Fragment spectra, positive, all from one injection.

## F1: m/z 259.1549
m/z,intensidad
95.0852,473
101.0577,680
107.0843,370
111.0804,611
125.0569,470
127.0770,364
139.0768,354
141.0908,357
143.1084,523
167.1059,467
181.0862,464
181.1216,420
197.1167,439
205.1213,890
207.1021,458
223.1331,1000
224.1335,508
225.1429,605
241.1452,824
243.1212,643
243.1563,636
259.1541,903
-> Neutral losses: H2O to 241.1452, 2 H2O to 223.1331. Assigned ions: 243.1212 C12H19O5+, 223.1331 C13H19O3+, 205.1213 C13H17O2+. Ion formula probably C13H23O5+. Observed at 179 s.

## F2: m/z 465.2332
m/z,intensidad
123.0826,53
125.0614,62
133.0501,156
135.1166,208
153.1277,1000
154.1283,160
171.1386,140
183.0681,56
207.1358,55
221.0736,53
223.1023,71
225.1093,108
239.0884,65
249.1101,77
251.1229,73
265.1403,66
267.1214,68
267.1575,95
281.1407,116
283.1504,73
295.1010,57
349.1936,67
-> Ion formula probably C21H37O11+. Observed at 180 s.

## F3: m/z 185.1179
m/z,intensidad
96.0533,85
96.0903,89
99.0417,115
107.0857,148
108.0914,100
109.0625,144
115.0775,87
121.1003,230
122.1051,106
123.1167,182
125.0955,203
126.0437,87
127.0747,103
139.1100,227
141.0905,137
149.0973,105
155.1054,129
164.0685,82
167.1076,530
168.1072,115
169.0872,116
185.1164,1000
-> Neutral losses: H2O to 167.1076, 2 H2O to 149.0973, C2H4O2 to 125.0955. Ion C10H17O3+, likely [M+H]+ of C10H16O3; structure open. Observed at 181 s.

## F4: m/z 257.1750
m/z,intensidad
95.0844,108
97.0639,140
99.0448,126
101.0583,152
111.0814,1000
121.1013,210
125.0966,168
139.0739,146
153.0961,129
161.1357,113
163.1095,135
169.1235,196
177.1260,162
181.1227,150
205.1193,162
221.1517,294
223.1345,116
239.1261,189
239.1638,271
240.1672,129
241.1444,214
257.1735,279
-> Neutral losses: H2O to 239.1638. Ion formula probably C14H25O4+. A better scan would help confirm this. Observed at 181 s.

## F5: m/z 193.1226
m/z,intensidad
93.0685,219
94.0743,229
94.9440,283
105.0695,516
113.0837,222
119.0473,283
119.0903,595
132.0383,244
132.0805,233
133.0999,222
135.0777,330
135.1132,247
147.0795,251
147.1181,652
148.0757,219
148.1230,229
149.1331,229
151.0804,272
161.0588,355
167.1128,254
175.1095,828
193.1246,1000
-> Neutral losses: CO2 to 149.1331, C2H6O to 147.0795. Fragments with one fitting formula: 149.1331 C11H17+, 132.0805 C9H10N+, 105.0695 C8H9+. Formula: undetermined. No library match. Observed at 183 s.

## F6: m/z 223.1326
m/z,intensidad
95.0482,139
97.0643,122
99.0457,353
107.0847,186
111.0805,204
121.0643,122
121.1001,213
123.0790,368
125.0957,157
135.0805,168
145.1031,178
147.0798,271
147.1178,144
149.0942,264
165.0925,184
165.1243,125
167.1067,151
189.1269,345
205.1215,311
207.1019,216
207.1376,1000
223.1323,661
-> Neutral losses: H2O to 205.1215. Ion C13H19O3+, likely [M+H]+ of C13H18O3; structure open. Observed at 185 s.

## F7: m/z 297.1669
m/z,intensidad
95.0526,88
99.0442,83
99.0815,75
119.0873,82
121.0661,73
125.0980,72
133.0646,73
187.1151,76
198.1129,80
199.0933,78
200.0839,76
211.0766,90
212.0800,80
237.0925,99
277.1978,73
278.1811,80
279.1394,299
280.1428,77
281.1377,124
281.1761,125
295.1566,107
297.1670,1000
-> Ion formula probably C14H26NaO5+. This ion alone may not settle the call. Observed at 186 s.

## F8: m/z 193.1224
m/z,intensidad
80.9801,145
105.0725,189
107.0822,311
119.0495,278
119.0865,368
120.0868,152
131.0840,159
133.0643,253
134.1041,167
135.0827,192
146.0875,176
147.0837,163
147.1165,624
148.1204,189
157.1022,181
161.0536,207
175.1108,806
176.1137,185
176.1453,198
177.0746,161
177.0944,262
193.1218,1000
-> Neutral losses: H2O to 175.1108, 2 H2O to 157.1022, CH2O2 to 147.1165. Ion C12H17O2+, likely [M+H]+ of C12H16O2; structure open. Observed at 186 s.

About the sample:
Listed for the study as a whole: Homo sapiens, environmental samples
Instrument: maXis
Preparation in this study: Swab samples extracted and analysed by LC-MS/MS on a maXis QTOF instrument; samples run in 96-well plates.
Material: house floor surface
Data set: Amazon skin and environmental samples
